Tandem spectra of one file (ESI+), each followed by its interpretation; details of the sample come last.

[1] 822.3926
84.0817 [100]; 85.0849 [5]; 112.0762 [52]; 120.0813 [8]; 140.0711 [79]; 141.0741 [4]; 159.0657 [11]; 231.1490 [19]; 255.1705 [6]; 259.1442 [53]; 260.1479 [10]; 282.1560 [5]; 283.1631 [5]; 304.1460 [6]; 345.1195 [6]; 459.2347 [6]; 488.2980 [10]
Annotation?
Fragments with one fitting formula: 120.0813 C8H10N+, 112.0762 C6H10NO+, 84.0817 C5H10N+. Eluted at 7.4 min.

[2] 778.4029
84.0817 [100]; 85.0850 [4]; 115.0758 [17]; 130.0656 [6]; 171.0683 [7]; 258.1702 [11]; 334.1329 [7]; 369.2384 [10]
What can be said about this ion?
Fragments with one fitting formula: 130.0656 C9H8N+, 115.0758 C6H11O2+, 84.0817 C5H10N+. Eluted at 7.5 min.

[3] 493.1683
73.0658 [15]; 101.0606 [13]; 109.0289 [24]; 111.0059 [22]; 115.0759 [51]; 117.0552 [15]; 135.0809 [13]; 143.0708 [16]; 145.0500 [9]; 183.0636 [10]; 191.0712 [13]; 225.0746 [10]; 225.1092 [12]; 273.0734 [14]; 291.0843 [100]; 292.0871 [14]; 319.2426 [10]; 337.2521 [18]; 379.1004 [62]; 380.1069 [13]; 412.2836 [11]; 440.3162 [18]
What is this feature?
C22H30NaO11+; most likely C22H30O11 as [M+Na]+. No structure assigned. Estimated probability 0.89. Eluted at 7.5 min.
Peak formulas, by exact mass: 379.1004 C16H20NaO9+ | 291.0843 C13H16NaO6+ | 273.0734 C13H14NaO5+ | 225.0746 C9H14NaO5+ | 191.0712 C11H11O3+ | 183.0636 C7H12NaO4+ | 145.0500 C6H9O4+ | 135.0809 C9H11O+ | 117.0552 C5H9O3+ | 115.0759 C6H11O2+ | 111.0059 C3H4NaO3+ | 109.0289 C6H5O2+ | 101.0606 C5H9O2+ | 73.0658 C4H9O+

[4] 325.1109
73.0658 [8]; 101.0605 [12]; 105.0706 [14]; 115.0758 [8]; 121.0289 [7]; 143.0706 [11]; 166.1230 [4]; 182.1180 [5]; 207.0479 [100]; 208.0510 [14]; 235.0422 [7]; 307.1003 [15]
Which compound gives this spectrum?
Fragments with one fitting formula: 105.0706 C8H9+, 101.0605 C5H9O2+, 73.0658 C4H9O+. Eluted at 7.5 min.

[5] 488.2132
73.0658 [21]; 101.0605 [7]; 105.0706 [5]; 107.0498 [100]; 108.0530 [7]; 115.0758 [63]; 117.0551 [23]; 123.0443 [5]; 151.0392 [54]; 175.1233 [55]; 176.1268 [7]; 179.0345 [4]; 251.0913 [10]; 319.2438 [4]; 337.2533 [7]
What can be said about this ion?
C22H34NO11+; most likely C22H30O11 as [M+NH4]+. No structure assigned. Another ion of the same compound would help confirm this. Estimated probability 0.85. Eluted at 7.5 min.
Peak formulas, by exact mass: 251.0913 C13H15O5+ | 179.0345 C9H7O4+ | 151.0392 C8H7O3+ | 123.0443 C7H7O2+ | 117.0551 C5H9O3+ | 115.0758 C6H11O2+ | 107.0498 C7H7O+ | 105.0706 C8H9+ | 101.0605 C5H9O2+ | 73.0658 C4H9O+

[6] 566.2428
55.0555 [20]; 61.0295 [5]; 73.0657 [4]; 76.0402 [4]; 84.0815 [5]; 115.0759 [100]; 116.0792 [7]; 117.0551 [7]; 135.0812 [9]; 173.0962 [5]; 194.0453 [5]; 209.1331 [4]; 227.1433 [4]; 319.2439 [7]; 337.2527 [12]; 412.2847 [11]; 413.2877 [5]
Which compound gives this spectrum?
Fragments with one fitting formula: 135.0812 C9H11O+, 117.0551 C5H9O3+, 115.0759 C6H11O2+. Ranked ion formulas (unconfirmed): C28H40NO9S+ 0.11. Eluted at 7.5 min.

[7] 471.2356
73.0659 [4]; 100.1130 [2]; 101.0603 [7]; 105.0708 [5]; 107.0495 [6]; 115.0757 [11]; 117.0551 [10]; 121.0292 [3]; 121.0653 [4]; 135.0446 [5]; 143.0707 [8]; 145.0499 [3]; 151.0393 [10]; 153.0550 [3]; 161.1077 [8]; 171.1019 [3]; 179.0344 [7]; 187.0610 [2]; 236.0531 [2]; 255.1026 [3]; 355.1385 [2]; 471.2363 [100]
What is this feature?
Fragments with one fitting formula: 161.1077 C10H13N2+, 117.0551 C5H9O3+, 105.0708 C8H9+, 101.0603 C5H9O2+, 100.1130 C6H14N+, 73.0659 C4H9O+. Eluted at 7.6 min.

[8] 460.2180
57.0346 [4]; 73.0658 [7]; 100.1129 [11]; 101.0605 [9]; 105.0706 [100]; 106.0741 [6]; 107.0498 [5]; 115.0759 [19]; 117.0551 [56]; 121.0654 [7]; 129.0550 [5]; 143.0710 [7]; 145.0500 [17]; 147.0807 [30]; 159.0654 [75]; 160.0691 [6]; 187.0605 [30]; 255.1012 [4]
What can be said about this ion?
Ranked ion formulas (unconfirmed): C21H34NO10+ 0.82. Assuming C21H34NO10+: assigned ions: 187.0605 C8H11O5+, 159.0654 C7H11O4+, 147.0807 C10H11O+, 145.0500 C6H9O4+, 129.0550 C6H9O3+, 121.0654 C8H9O+, 117.0551 C5H9O3+, 115.0759 C6H11O2+, 107.0498 C7H7O+, 105.0706 C8H9+, 101.0605 C5H9O2+, 73.0658 C4H9O+, 57.0346 C3H5O+. Eluted at 7.6 min.

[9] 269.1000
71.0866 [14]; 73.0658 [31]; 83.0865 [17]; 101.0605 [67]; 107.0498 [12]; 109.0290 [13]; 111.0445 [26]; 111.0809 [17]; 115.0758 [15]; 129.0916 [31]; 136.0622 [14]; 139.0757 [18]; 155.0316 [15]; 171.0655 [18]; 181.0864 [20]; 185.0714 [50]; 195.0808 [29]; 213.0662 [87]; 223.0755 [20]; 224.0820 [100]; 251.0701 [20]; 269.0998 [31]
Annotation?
Composition C11H18NaO6+; not identified further. Another ion of the same compound would help confirm this. Eluted at 7.6 min.

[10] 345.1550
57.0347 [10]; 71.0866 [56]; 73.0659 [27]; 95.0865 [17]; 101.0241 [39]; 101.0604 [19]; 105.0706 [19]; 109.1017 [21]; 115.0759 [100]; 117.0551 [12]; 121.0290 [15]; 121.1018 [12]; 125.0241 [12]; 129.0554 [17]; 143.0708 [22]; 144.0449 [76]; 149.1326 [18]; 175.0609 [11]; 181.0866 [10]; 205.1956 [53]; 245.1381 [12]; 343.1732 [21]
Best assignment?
Ion formula probably C16H25O8+. Possibly formed in the source. Estimated probability 0.70. Eluted at 7.6 min.
Peak formulas, by exact mass: 245.1381 C12H21O5+ | 181.0866 C10H13O3+ | 175.0609 C7H11O5+ | 149.1326 C11H17+ | 129.0554 C6H9O3+ | 125.0241 C6H5O3+ | 121.1018 C9H13+ | 121.0290 C7H5O2+ | 117.0551 C5H9O3+ | 115.0759 C6H11O2+ | 109.1017 C8H13+ | 105.0706 C8H9+ | 101.0604 C5H9O2+ | 101.0241 C4H5O3+ | 95.0865 C7H11+ | 73.0659 C4H9O+ | 71.0866 C5H11+ | 57.0347 C3H5O+

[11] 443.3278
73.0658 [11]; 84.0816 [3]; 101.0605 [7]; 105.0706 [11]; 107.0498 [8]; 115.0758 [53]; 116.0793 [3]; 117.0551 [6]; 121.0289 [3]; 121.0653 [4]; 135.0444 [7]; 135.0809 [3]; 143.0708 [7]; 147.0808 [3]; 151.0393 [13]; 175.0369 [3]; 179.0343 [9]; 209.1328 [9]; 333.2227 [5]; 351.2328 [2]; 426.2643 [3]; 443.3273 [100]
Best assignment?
Fragments with one fitting formula: 117.0551 C5H9O3+, 107.0498 C7H7O+, 105.0706 C8H9+, 101.0605 C5H9O2+, 73.0658 C4H9O+. Ranked ion formulas (unconfirmed): C25H48O4P+ 0.24; C27H43N2O3+ 0.21. Eluted at 7.6 min.

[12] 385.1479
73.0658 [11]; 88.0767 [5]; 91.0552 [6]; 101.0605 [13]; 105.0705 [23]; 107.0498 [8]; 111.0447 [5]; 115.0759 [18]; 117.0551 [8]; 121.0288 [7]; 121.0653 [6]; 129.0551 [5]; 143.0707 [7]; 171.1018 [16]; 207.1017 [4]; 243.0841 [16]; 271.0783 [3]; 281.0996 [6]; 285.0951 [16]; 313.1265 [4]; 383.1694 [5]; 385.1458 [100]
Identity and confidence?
Ion formula probably C16H26NaO9+. Another ion of the same compound would help confirm this. Estimated probability 0.72. Eluted at 7.7 min.
Peak formulas, by exact mass: 385.1458 C16H26NaO9+ (precursor) | 313.1265 C13H22NaO7+ | 285.0951 C11H18NaO7+ | 281.0996 C12H18NaO6+ | 271.0783 C10H16NaO7+ | 243.0841 C9H16NaO6+ | 207.1017 C12H15O3+ | 171.1018 C9H15O3+ | 129.0551 C6H9O3+ | 121.0653 C8H9O+ | 121.0288 C7H5O2+ | 117.0551 C5H9O3+ | 115.0759 C6H11O2+ | 111.0447 C6H7O2+ | 107.0498 C7H7O+ | 105.0705 C8H9+ | 101.0605 C5H9O2+ | 91.0552 C7H7+ | 73.0658 C4H9O+

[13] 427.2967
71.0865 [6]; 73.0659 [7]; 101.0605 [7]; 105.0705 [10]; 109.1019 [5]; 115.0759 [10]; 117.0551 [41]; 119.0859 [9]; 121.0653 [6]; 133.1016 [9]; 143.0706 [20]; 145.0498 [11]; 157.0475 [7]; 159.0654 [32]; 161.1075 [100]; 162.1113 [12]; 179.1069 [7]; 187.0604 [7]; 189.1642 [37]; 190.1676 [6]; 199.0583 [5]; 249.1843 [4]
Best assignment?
Fragments with one fitting formula: 161.1075 C10H13N2+, 133.1016 C10H13+, 121.0653 C8H9O+, 119.0859 C9H11+, 117.0551 C5H9O3+, 115.0759 C6H11O2+, 105.0705 C8H9+, 101.0605 C5H9O2+, 73.0659 C4H9O+, 71.0865 C5H11+. Eluted at 7.7 min.

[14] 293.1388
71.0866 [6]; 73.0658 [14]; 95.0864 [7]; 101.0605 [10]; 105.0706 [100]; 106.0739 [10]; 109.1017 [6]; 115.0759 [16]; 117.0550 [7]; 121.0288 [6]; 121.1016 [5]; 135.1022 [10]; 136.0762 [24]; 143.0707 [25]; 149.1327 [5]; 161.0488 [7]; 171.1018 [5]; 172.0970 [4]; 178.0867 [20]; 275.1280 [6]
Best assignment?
Ion formula probably C16H21O5+. Estimated probability 0.72. Eluted at 7.7 min.
Peak formulas, by exact mass: 275.1280 C16H19O4+ | 171.1018 C9H15O3+ | 149.1327 C11H17+ | 135.1022 C6H15O3+ | 121.1016 C9H13+ | 121.0288 C7H5O2+ | 117.0550 C5H9O3+ | 115.0759 C6H11O2+ | 109.1017 C8H13+ | 105.0706 C8H9+ | 101.0605 C5H9O2+ | 95.0864 C7H11+ | 73.0658 C4H9O+ | 71.0866 C5H11+

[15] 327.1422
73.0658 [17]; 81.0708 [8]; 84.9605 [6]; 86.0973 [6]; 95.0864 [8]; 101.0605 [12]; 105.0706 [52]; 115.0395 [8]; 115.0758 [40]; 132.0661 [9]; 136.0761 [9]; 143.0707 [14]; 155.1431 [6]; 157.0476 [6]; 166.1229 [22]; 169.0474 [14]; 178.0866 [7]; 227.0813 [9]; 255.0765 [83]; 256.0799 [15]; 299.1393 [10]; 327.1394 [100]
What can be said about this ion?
Fragments with one fitting formula: 132.0661 C5H10NO3+, 115.0395 C5H7O3+, 105.0706 C8H9+, 101.0605 C5H9O2+, 95.0864 C7H11+, 86.0973 C5H12N+, 81.0708 C6H9+, 73.0658 C4H9O+. Eluted at 7.7 min.

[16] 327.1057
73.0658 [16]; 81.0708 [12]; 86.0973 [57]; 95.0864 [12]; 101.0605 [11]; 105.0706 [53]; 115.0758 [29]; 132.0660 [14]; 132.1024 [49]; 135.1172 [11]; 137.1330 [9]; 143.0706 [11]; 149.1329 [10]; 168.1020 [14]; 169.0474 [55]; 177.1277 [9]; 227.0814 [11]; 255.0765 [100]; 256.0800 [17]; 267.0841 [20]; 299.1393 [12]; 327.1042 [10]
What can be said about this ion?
Fragments with one fitting formula: 132.0660 C5H10NO3+, 105.0706 C8H9+, 101.0605 C5H9O2+, 95.0864 C7H11+, 86.0973 C5H12N+, 81.0708 C6H9+, 73.0658 C4H9O+. Eluted at 7.8 min.

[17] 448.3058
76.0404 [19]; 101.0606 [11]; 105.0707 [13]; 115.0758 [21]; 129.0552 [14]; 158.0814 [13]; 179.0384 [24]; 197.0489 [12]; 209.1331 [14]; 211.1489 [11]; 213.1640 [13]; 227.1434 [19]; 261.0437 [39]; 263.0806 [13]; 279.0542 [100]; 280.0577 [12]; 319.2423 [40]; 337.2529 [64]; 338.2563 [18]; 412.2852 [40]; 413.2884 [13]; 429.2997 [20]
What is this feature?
Composition C26H42NO5+; not identified further. Likely class: Steroids and steroid derivatives. Estimated probability 1.00. Eluted at 7.8 min.
Peak formulas, by exact mass: 412.2852 C26H38NO3+ | 337.2529 C24H33O+ | 319.2423 C24H31+ | 227.1434 C16H19O+ | 213.1640 C16H21+ | 211.1489 C16H19+ | 209.1331 C16H17+ | 197.0489 C12H7NO2+• | 158.0814 C7H12NO3+ | 129.0552 C6H9O3+ | 115.0758 C6H11O2+ | 105.0707 C8H9+ | 101.0606 C5H9O2+ | 76.0404 C2H6NO2+

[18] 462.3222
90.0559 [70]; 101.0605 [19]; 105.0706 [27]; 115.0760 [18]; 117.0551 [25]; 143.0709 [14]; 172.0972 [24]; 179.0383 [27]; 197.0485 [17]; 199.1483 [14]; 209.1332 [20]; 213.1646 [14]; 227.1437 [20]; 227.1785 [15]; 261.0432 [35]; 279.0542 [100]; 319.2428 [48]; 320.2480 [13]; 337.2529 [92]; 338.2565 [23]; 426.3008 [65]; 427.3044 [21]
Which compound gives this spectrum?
Composition C27H44NO5+; not identified further. Estimated probability 0.99. Eluted at 7.8 min.
Peak formulas, by exact mass: 426.3008 C27H40NO3+ | 337.2529 C24H33O+ | 319.2428 C24H31+ | 227.1437 C16H19O+ | 213.1646 C16H21+ | 209.1332 C16H17+ | 199.1483 C15H19+ | 197.0485 C12H7NO2+• | 172.0972 C8H14NO3+ | 117.0551 C5H9O3+ | 115.0760 C6H11O2+ | 105.0706 C8H9+ | 101.0605 C5H9O2+ | 90.0559 C3H8NO2+

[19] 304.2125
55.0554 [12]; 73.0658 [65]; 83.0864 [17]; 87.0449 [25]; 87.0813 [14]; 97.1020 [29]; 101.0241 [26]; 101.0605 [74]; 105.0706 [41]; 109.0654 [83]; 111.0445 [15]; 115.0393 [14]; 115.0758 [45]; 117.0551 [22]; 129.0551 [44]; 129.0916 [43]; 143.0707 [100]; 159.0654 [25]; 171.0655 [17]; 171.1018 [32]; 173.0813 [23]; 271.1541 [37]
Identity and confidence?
Ion formula probably C15H30NO5+. Estimated probability 0.56. Eluted at 7.8 min.
Peak formulas, by exact mass: 173.0813 C8H13O4+ | 171.1018 C9H15O3+ | 159.0654 C7H11O4+ | 129.0916 C7H13O2+ | 129.0551 C6H9O3+ | 117.0551 C5H9O3+ | 115.0758 C6H11O2+ | 115.0393 C5H7O3+ | 111.0445 C6H7O2+ | 109.0654 C7H9O+ | 105.0706 C8H9+ | 101.0605 C5H9O2+ | 101.0241 C4H5O3+ | 97.1020 C7H13+ | 87.0813 C5H11O+ | 87.0449 C4H7O2+ | 83.0864 C6H11+ | 73.0658 C4H9O+ | 55.0554 C4H7+

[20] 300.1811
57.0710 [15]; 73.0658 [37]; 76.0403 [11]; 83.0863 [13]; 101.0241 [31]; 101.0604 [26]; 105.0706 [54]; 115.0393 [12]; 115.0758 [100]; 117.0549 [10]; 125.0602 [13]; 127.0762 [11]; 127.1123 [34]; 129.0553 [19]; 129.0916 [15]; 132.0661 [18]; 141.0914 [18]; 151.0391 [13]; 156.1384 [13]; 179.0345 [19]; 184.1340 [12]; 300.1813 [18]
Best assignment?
Ion formula probably C15H26NO5+. Estimated probability 0.72. Eluted at 7.9 min.
Peak formulas, by exact mass: 300.1813 C15H26NO5+ (precursor) | 184.1340 C10H18NO2+ | 156.1384 C9H18NO+ | 151.0391 C8H7O3+ | 141.0914 C8H13O2+ | 132.0661 C5H10NO3+ | 129.0916 C7H13O2+ | 129.0553 C6H9O3+ | 127.1123 C8H15O+ | 127.0762 C7H11O2+ | 125.0602 C7H9O2+ | 117.0549 C5H9O3+ | 115.0758 C6H11O2+ | 115.0393 C5H7O3+ | 105.0706 C8H9+ | 101.0604 C5H9O2+ | 101.0241 C4H5O3+ | 83.0863 C6H11+ | 76.0403 C2H6NO2+ | 73.0658 C4H9O+ | 57.0710 C4H9+

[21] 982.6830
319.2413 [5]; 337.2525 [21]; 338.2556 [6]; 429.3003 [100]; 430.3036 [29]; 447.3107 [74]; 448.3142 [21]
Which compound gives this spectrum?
C54H96NO14+; most likely C27H46O7 as [2M+NH4]+. No structure assigned. Likely class: Steroids and steroid derivatives. Another ion of the same compound would help confirm this. Estimated probability 0.84. Eluted at 7.9 min.
Peak formulas, by exact mass: 447.3107 C27H43O5+ | 429.3003 C27H41O4+ | 337.2525 C24H33O+

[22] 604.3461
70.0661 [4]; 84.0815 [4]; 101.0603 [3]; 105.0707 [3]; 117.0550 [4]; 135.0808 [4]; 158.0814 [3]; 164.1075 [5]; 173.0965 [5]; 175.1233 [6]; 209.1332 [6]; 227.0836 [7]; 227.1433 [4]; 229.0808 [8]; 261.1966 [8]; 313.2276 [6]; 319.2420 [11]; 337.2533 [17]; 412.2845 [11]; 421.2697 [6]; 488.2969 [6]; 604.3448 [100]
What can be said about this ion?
Fragments with one fitting formula: 117.0550 C5H9O3+, 105.0707 C8H9+, 101.0603 C5H9O2+, 84.0815 C5H10N+, 70.0661 C4H8N+. Eluted at 8.0 min.

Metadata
Species: Fusarium fujikuroi
Acquired on: Q Exactive
This injection: material: culture extract; medium: high-nitrogen ICI medium (60 mM NH4NO3); treatment: unconditioned medium control
Project: Fusarium
